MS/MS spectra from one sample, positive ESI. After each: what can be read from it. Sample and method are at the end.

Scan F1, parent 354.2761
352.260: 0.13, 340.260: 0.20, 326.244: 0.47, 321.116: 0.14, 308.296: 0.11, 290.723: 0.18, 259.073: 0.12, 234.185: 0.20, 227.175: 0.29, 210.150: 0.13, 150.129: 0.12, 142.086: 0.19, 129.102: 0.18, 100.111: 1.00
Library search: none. No confident formula. Losses from the precursor: C2H4 to 326.244. Low-mass fragments fit 100.111 C6H14N+. tR 564 s.

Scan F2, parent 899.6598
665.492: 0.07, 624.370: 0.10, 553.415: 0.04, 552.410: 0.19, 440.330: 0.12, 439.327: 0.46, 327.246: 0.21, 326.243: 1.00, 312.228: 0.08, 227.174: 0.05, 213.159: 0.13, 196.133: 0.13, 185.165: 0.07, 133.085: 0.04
[M+H]+ of C49H86N8O7; a weak lead is CNC(C(=O)NC(C(=O)N(C)C(C(=O)N(C)C(C(=O)N(C)C(C(=O)N(C)C(C(=O)N(C)C(C(=O)NCCc1ccccc1)C(C)C)C(C)C)C(C)C)C(C)C)C(C)C)C(C)C)C(C)C or something close to it. tR 550 s.
Candidates for C49H86N8O7 [M+H]+, with the chance of each: 0.63 CNC(C(=O)NC(C(=O)N(C)C(C(=O)N(C)C(C(=O)N(C)C(C(=O)N(C)C(C(=O)N(C)C(C(=O)NCCc1ccccc1)C(C)C)C(C)C)C(C)C)C(C)C)C(C)C)C(C)C)C(C)C | 0.37 not listed
Peaks: 213.159 C11H21N2O2+ | 196.133 C11H18NO2+ | 185.165 C10H21N2O+

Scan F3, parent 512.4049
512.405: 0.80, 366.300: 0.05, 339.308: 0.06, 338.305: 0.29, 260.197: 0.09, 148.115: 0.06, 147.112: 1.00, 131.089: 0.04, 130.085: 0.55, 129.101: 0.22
Ion C28H54N3O5+, likely [M+H]+ of C28H53N3O5; structure open. tR 547 s.
Peaks: 512.405 precursor | 366.300 C22H40NO3+ | 338.305 C21H40NO2+ | 147.112 C6H15N2O2+ | 130.085 C6H12NO2+

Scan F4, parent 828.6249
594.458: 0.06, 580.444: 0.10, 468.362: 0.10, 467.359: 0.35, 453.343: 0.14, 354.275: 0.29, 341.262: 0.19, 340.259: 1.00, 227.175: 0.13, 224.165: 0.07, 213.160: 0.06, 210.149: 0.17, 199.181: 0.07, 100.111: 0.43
Tentative composition C46H82N7O6+. tR 559 s.
Peaks: 224.165 C13H22NO2+ | 213.160 C11H21N2O2+ | 210.149 C12H20NO2+ | 199.181 C11H23N2O+ | 100.111 C6H14N+

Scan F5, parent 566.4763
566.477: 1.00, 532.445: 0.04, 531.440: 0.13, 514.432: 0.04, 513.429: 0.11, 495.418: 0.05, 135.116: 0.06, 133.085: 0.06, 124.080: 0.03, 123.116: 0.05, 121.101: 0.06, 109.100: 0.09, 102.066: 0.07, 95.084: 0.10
Ion C34H64NO5+, likely [M+NH4]+ of C34H60O5; structure open. tR 551 s.
Peaks: 566.477 precursor | 531.440 C34H59O4+ | 513.429 C34H57O3+ | 495.418 C34H55O2+ | 135.116 C10H15+ | 123.116 C9H15+ | 121.101 C9H13+ | 109.100 C8H13+ | 95.084 C7H11+

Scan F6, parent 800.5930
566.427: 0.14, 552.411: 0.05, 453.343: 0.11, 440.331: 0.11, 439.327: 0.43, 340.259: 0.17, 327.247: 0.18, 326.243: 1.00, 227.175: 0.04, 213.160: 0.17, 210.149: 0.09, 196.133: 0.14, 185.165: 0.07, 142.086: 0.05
Ion C44H78N7O6+, likely [M+H]+ of C44H77N7O6; structure open. tR 531 s.
Candidates for C44H77N7O6 [M+H]+, with the chance of each: 0.12 CNC(C(=O)NC(C(=O)N(C)C(C(=O)N(C)C(C(=O)N(C)C(C(=O)N(C)C(CC(C)C)C(=O)NCCc1ccccc1)C(C)C)C(C)C)C(C)C)C(C)C)C(C)C (in silico) | 0.06 Rhabdopeptide 5, CNC(CC(C)C)C(=O)N(C)C(C(=O)NC(C(=O)N(C)C(C(=O)N(C)C(C(=O)N(C)C(C(=O)NCCc1ccccc1)C(C)C)C(C)C)C(C)C)C(C)C)C(C)C | 0.82 not listed
Peaks: 227.175 C12H23N2O2+ | 213.160 C11H21N2O2+ | 210.149 C12H20NO2+ | 196.133 C11H18NO2+ | 185.165 C10H21N2O+ | 142.086 C7H12NO2+

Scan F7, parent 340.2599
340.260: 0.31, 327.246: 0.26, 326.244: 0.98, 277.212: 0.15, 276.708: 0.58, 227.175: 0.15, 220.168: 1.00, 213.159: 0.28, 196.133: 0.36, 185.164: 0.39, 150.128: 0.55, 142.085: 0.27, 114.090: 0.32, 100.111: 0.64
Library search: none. No confident formula. Low-mass fragments fit 150.128 C10H16N+, 100.111 C6H14N+. tR 532 s.

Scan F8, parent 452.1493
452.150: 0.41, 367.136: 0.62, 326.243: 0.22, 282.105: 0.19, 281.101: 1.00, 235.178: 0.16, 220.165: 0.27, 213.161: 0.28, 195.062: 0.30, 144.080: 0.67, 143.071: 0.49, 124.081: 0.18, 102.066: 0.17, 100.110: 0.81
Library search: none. Tentative formulas, best first: C16H26N3O12+ (score 0.13, explains 85%). Low-mass fragments fit 100.110 C6H14N+. tR 529 s.

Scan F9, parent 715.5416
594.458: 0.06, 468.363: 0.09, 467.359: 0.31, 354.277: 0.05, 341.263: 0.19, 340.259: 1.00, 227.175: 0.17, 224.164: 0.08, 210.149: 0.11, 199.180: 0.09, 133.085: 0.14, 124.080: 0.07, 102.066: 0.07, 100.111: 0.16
Tentative composition C40H71N6O5+. tR 535 s.
Peaks: 227.175 C12H23N2O2+ | 224.164 C13H22NO2+ | 210.149 C12H20NO2+ | 199.180 C11H23N2O+ | 102.066 C3H8N3O+ | 100.111 C6H14N+

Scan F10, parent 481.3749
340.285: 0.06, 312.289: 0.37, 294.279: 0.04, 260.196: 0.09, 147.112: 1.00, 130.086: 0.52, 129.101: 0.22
Tentative composition C26H49N4O4+. tR 528 s.
Peaks: 340.285 C20H38NO3+ | 312.289 C19H38NO2+ | 294.279 C19H36NO+ | 147.112 C6H15N2O2+ | 130.086 C6H12NO2+

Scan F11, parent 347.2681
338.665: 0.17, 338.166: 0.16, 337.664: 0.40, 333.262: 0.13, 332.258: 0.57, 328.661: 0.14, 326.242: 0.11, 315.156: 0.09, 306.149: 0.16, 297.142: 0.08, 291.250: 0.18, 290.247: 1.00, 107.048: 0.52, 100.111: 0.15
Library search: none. Tentative formulas, best first: C21H35N2O2+ (score 0.21, explains 45%). Low-mass fragments fit 100.111 C6H14N+. tR 550 s.

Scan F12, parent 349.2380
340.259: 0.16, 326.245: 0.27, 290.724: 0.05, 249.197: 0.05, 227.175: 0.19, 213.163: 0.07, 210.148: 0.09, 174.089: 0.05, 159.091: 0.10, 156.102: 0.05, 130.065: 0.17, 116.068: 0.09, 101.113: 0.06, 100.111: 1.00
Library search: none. No confident formula. Low-mass fragments fit 116.068 C5H10NO2+, 100.111 C6H14N+. tR 521 s.

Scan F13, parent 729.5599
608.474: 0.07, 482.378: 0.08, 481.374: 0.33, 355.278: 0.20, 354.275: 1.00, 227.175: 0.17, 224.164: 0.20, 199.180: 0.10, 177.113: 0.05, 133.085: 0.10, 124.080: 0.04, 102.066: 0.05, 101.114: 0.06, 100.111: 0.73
Ion C41H73N6O5+, likely [M+H]+ of C41H72N6O5; structure open. tR 543 s.
Candidates for C41H72N6O5 [M+H]+, with the chance of each: 0.06 CNC(CC(C)C)C(=O)N(C)C(CC(C)C)C(=O)NC(C(=O)N(C)C(CC(C)C)C(=O)N(C)C(CC(C)C)C(=O)NCCc1ccccc1)C(C)C | 0.06 CNC(CC(C)C)C(=O)NC(C(=O)N(C)C(CC(C)C)C(=O)N(C)C(CC(C)C)C(=O)N(C)C(CC(C)C)C(=O)NCCc1ccccc1)C(C)C (in silico) | 0.88 not listed
Peaks: 227.175 C12H23N2O2+ | 224.164 C13H22NO2+ | 199.180 C11H23N2O+ | 102.066 C3H8N3O+ | 100.111 C6H14N+

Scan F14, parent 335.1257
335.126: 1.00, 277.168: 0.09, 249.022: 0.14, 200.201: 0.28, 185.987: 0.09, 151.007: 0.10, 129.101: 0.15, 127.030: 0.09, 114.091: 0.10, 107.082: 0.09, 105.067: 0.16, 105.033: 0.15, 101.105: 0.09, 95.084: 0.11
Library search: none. No confident formula. Low-mass fragments fit 101.105 C5H13N2+. tR 563 s.

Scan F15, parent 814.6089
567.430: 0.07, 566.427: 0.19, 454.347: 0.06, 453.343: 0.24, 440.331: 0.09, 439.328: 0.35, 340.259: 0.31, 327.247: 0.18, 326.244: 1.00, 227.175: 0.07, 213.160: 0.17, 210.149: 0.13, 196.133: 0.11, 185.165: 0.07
Tentative composition C45H80N7O6+. tR 549 s.
Peaks: 227.175 C12H23N2O2+ | 213.160 C11H21N2O2+ | 210.149 C12H20NO2+ | 196.133 C11H18NO2+ | 185.165 C10H21N2O+

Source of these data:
Organism or sample type: Photorhabdus or Xenorhabdus
Acquired on: impact
Preparation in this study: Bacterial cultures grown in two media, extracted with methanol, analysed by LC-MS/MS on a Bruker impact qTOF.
Extract: methanol
Material: bacterial culture extract
Method: Bruker impact qTOF LC-MS/MS
Study: PhotoXeno Thai screen
Tags: Thailand, Bacteria, Xenorhabdus, Photorhabdus
Repository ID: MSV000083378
